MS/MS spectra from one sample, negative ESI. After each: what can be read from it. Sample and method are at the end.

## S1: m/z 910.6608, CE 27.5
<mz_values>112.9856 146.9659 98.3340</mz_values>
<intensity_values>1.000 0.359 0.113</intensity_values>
<annotation>"C2H2NaO4-" "" ""</annotation>
Result: Tentatively the lipid HexCer 42:1;O4 (C48H93NO10, [M-H+HCOONa]-). This ion alone may not settle the call.

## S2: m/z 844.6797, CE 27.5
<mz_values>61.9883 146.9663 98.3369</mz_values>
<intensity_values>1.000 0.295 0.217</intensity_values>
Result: Tentative composition C48H92NO10-. What was isolated is the M+2 isotope of that ion.

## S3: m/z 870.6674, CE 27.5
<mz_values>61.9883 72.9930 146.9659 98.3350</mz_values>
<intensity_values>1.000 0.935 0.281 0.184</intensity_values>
<annotation>"" "C2HO3-" "" ""</annotation>
Result: Tentative composition C49H92NO11-.
